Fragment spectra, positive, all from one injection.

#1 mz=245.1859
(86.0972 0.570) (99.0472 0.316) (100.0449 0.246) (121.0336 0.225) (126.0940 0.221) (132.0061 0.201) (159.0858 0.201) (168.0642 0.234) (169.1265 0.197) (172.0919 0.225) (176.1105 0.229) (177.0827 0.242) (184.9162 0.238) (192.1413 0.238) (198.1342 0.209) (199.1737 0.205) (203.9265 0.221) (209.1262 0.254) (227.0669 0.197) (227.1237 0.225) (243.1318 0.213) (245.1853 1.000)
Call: Ion formula probably C12H25N2O3+. This scan alone may not settle the call. Some main peaks are unassigned, so the spectrum may be mixed. tR 2.7 min.

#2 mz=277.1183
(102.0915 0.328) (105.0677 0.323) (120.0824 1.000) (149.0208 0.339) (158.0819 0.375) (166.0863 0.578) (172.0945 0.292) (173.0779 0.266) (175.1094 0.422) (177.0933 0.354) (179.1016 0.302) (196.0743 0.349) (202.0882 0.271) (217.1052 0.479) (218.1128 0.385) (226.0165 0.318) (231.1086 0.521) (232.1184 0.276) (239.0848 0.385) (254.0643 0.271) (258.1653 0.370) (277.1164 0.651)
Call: Ion formula probably C14H17N2O4+. Some main peaks are unassigned, so the spectrum may be mixed. tR 2.9 min.

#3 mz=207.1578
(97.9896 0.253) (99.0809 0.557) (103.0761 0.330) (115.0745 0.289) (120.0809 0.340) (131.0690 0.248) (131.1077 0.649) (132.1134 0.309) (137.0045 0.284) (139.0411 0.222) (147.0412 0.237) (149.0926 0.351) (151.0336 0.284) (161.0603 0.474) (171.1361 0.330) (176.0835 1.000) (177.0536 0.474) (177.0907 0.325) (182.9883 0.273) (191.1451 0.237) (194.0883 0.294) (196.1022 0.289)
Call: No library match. No formula scored well. Losses from the precursor: 2 H2O to 171.1361. Low-mass fragments fit 131.1077 C7H15O2+. tR 3.0 min.

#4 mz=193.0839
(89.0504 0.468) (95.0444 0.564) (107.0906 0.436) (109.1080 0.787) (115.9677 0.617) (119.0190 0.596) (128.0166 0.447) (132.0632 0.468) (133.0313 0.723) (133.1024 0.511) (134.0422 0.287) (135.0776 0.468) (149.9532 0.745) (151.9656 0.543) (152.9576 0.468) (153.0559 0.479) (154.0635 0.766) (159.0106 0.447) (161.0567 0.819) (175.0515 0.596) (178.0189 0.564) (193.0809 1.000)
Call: Composition C9H14NaO3+; not identified further. Another ion of the same compound would help confirm this. Some main peaks are unassigned, so the spectrum may be mixed. tR 3.0 min.

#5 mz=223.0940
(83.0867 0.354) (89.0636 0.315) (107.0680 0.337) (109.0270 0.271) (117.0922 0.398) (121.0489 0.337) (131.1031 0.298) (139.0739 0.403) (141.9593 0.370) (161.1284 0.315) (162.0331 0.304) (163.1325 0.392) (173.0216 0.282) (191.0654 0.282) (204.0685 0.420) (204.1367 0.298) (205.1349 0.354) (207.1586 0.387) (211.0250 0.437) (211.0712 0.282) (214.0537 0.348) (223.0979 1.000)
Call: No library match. No formula scored well. tR 3.0 min.

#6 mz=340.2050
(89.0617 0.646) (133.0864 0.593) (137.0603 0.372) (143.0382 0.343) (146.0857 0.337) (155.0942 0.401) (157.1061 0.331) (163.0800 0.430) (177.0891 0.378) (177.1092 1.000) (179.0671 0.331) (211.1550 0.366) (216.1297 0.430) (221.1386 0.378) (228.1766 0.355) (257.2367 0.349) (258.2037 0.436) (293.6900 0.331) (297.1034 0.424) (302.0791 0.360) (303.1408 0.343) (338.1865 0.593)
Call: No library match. No formula scored well. Low-mass fragments fit 133.0864 C6H13O3+. tR 3.4 min.

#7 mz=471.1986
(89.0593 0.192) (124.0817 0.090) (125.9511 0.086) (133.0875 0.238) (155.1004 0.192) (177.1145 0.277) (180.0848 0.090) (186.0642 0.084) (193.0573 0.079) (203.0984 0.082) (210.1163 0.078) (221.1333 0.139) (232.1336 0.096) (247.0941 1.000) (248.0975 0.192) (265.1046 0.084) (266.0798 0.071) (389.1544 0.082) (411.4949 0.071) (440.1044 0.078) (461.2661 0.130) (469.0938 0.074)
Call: Ion formula probably C24H32NaO8+. This scan alone may not settle the call. tR 3.6 min.
Fragment ions: 265.1046 C12H18NaO5+; 247.0941 C12H16NaO4+; 221.1333 C17H17+; 89.0593 C4H9O2+

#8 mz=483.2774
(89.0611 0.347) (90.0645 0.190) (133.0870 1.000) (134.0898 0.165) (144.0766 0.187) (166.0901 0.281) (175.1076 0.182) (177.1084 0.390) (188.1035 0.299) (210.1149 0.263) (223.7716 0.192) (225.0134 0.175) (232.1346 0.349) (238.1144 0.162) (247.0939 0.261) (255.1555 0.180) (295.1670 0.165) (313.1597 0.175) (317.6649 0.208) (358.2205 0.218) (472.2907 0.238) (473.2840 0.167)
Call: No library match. No formula scored well. Low-mass fragments fit 133.0870 C6H13O3+. tR 3.6 min.

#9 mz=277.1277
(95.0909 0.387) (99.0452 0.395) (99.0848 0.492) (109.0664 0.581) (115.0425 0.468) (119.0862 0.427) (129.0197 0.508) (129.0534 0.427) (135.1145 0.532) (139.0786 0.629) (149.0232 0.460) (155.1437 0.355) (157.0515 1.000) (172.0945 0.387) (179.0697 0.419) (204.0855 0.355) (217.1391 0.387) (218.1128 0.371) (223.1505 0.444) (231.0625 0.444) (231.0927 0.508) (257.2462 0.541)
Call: Ion formula probably C12H21O7+. Some main peaks are unassigned, so the spectrum may be mixed. tR 3.9 min.

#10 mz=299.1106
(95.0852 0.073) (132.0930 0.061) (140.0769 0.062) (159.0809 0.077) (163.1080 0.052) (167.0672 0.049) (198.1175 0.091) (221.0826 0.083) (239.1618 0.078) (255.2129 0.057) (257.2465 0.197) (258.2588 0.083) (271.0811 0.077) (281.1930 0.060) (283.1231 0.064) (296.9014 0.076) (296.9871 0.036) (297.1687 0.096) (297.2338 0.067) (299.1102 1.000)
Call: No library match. No formula scored well. Losses from the precursor: C5H8O4 to 167.0672. Low-mass fragments fit 95.0852 C7H11+. tR 4.0 min.

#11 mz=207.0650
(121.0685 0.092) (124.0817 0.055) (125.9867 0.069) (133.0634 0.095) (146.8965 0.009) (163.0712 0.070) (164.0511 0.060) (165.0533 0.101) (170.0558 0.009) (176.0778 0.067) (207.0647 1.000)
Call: Composition C11H11O4+; not identified further. This scan alone may not settle the call. tR 4.2 min.

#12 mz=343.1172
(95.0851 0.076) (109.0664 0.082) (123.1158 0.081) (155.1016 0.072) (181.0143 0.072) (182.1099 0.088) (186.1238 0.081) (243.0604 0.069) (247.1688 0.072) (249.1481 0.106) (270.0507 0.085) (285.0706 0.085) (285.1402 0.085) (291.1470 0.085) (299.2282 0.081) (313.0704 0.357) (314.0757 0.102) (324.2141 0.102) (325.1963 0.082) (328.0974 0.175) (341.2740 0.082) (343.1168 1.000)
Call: Ion formula probably C19H19O6+. tR 4.7 min.

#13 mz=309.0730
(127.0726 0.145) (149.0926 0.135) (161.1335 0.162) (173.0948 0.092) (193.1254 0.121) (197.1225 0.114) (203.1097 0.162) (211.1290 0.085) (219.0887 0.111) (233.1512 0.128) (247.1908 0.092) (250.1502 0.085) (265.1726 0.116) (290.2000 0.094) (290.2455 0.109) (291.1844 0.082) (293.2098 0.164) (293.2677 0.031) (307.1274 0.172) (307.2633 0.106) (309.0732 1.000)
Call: Composition C16H14NaO5+; not identified further. Another ion of the same compound would help confirm this. tR 4.8 min.

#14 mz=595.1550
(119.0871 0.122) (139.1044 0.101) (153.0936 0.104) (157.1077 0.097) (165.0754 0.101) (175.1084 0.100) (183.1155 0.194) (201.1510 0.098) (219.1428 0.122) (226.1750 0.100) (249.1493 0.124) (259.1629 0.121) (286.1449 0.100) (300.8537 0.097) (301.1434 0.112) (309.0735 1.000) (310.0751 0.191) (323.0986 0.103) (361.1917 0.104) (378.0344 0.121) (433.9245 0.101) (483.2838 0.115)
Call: Ion formula probably C32H28NaO10+. This scan alone may not settle the call. tR 4.8 min.
Fragment ions: 378.0344 C18H11NaO8+•; 323.0986 C12H19O10+; 309.0735 C16H14NaO5+; 301.1434 C18H21O4+; 175.1084 C10H16NaO+; 165.0754 C6H13O5+

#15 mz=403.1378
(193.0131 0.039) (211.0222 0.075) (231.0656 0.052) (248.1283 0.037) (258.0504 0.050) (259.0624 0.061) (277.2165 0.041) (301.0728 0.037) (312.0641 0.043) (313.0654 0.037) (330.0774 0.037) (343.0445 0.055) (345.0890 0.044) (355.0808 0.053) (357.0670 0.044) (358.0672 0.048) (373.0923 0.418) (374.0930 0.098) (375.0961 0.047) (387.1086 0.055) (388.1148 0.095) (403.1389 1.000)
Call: Tentatively Nobiletin, COc1ccc(-c2cc(=O)c3c(OC)c(OC)c(OC)c(OC)c3o2)cc1OC or a related isomer (C21H22O8, [M+H]+). Likely class: Flavonoids. tR 4.9 min.
Fragment ions: 403.1389 C21H23O8+ precursor; 388.1148 C20H20O8+•; 387.1086 C20H19O8+ (CH4 lost); 373.0923 C19H17O8+ (C2H6 lost); 355.0808 C19H15O7+ (C2H8O lost); 312.0641 C17H12O6+•; 231.0656 C13H11O4+; 193.0131 C9H5O5+
Chance of each structure for C21H22O8 [M+H]+: Nobiletin, COc1ccc(-c2cc(=O)c3c(OC)c(OC)c(OC)c(OC)c3o2)cc1OC, p=9%; COc1ccc(OC)c(-c2cc(=O)c3c(OC)c(OC)c(OC)c(OC)c3o2)c1, p=8%; Hexamethylquercetagetin, COc1ccc(-c2oc3cc(OC)c(OC)c(OC)c3c(=O)c2OC)cc1OC, p=5%; other, p=78%

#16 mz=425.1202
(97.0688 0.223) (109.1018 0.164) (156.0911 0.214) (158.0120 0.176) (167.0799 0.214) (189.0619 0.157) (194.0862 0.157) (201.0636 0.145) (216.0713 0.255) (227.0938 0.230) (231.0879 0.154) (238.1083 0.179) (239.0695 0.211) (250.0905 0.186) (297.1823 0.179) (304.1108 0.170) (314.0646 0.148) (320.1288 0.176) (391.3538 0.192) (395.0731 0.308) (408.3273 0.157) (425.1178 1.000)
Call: Ion formula probably C21H22NaO8+. Another ion of the same compound would help confirm this. Some main peaks are unassigned, so the spectrum may be mixed. tR 4.9 min.

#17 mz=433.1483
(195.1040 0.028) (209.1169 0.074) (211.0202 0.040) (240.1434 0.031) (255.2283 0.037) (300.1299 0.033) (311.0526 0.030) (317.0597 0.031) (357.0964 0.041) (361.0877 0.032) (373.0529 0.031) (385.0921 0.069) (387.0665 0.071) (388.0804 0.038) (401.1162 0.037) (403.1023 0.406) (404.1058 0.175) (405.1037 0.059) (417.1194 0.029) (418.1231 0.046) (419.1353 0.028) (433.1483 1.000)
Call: Ion C22H25O9+, likely [M+H]+ of C22H24O9; structure open. tR 5.0 min.
Fragment ions: 433.1483 C22H25O9+ precursor; 419.1353 C21H23O9+ (CH2 lost); 418.1231 C21H22O9+•; 417.1194 C21H21O9+ (CH4 lost); 403.1023 C20H19O9+ (C2H6 lost); 385.0921 C20H17O8+ (C2H8O lost); 357.0964 C19H17O7+ (C3H8O2 lost); 209.1169 C12H17O3+
Chance of each structure for C22H24O9 [M+H]+: COc1c(O)ccc2c(C3OC(CO)C(O)C(O)C3O)c3cc(C)cc(O)c3c(O)c12, p=10%; Agecorynin C, COc1cc(OC)c(-c2cc(=O)c3c(OC)c(OC)c(OC)c(OC)c3o2)cc1OC, p=4%; other, p=86%

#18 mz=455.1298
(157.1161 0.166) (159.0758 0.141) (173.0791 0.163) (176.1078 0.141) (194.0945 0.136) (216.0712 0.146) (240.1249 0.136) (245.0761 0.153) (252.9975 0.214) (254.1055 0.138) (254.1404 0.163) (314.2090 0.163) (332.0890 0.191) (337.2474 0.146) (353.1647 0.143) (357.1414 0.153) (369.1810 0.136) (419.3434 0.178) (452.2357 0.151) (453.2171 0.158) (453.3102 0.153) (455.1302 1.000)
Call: Ion formula probably C22H24NaO9+. Another ion of the same compound would help confirm this. Some main peaks are unassigned, so the spectrum may be mixed. tR 5.0 min.

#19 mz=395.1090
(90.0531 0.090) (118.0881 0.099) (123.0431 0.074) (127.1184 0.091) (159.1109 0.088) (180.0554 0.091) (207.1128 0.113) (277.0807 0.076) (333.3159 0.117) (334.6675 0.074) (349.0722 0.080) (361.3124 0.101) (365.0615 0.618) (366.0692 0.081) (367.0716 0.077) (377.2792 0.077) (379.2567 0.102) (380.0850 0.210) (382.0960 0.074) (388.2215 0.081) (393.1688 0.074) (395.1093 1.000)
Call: Ion formula probably C20H20NaO7+. This scan alone may not settle the call. tR 5.2 min.

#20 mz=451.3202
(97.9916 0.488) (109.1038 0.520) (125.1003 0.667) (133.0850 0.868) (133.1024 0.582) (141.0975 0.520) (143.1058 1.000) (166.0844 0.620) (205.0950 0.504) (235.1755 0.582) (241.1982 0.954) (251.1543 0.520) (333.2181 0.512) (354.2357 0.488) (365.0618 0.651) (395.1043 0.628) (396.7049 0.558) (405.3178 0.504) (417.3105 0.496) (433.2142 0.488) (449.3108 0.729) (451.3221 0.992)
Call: Ion formula probably C30H43O3+. Some main peaks are unassigned, so the spectrum may be mixed. tR 5.2 min.

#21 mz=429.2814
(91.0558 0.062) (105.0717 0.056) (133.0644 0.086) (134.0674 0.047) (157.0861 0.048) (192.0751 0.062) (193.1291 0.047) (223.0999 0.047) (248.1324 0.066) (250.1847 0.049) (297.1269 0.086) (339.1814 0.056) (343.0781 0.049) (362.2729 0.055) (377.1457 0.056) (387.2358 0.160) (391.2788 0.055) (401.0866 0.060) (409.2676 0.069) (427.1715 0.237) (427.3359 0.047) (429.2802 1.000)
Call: Ion formula probably C21H42NaO7+. Another ion of the same compound would help confirm this. tR 5.2 min.

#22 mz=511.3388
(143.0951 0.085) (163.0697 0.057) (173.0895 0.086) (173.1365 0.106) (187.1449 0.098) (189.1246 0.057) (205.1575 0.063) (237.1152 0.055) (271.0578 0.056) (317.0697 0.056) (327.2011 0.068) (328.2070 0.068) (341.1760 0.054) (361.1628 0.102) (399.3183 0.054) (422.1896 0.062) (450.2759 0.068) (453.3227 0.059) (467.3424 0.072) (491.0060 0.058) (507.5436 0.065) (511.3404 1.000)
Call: Ion formula probably C30H48NaO5+. Another ion of the same compound would help confirm this. tR 5.3 min.

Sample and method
Source: Homo sapiens
Mass spectrometer: maXis
Preparation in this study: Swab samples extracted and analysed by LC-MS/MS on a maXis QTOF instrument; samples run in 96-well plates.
Material: skin of right hand
Data set: Amazon skin and environmental samples
